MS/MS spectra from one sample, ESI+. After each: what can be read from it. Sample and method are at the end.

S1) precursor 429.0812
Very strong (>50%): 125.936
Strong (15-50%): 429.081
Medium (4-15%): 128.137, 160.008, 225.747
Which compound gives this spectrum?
Reads as inorganic or metal-containing ion. Estimated probability 0.65. RT 253 s.

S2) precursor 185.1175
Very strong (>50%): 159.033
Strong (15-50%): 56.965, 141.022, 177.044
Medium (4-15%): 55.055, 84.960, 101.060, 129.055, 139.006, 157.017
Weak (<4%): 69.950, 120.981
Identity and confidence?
Fragments with one fitting formula: 129.055 C6H9O3+, 101.060 C5H9O2+. Formula: undetermined. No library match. RT 258 s.

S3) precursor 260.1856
Very strong (>50%): 123.080 [C8H11O+], 151.075
Strong (15-50%): 169.086, 187.096 [C9H15O4+ (C4H11N lost)]
Medium (4-15%): 79.055 [C6H7+], 81.070 [C6H9+], 95.085 [C7H11+], 105.070 [C8H9+], 225.149 [C13H21O3+ (H2O + NH3 lost)], 243.160 [C13H23O4+ (NH3 lost)]
Weak (<4%): 98.032
Best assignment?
Likely formula C13H22O4 ([M+NH4]+, ion C13H26NO4+). Estimated probability 0.99. RT 308 s.

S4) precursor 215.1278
Very strong (>50%): 133.101 [C10H13+ (CH6O4 lost)], 151.112 [C10H15O+ (CH2O2 + H2O lost)], 215.128 [C11H19O4+ precursor]
Strong (15-50%): 91.054 [C7H7+], 109.101 [C8H13+], 161.096 [C11H13O+ (3 H2O lost)]
Medium (4-15%): 67.054 [C5H7+], 81.070 [C6H9+], 93.070 [C7H9+], 105.070 [C8H9+], 107.085 [C8H11+], 119.086 [C9H11+ (C2H8O4 lost)], 179.106 [C11H15O2+ (2 H2O lost)], 197.118 [C11H17O3+ (H2O lost)]
Weak (<4%): 69.070, 75.969, 92.982, 102.982, 123.116, 143.086
Which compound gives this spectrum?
Tentatively the lipid FA 11:2;O2 (C11H18O4, [M+H]+). Estimated probability 0.60. RT 354 s.

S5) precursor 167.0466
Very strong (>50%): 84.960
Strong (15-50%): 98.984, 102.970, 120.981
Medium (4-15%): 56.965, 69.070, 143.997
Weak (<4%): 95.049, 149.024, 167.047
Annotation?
Best ion formula, uncertain: C5H12O4P+. This ion alone may not settle the call. Some main peaks are unassigned, so the spectrum may be mixed. RT 360 s.

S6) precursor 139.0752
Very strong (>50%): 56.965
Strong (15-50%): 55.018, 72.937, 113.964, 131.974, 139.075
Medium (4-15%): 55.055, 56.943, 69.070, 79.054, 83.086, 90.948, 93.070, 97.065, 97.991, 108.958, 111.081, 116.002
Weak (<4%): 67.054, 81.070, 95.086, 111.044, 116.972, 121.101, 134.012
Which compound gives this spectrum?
Best ion formula, uncertain: C8H11O2+. Some main peaks are unassigned, so the spectrum may be mixed. RT 389 s.

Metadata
Source given for the study: environmental samples
Acquired on: Q Exactive
Preparation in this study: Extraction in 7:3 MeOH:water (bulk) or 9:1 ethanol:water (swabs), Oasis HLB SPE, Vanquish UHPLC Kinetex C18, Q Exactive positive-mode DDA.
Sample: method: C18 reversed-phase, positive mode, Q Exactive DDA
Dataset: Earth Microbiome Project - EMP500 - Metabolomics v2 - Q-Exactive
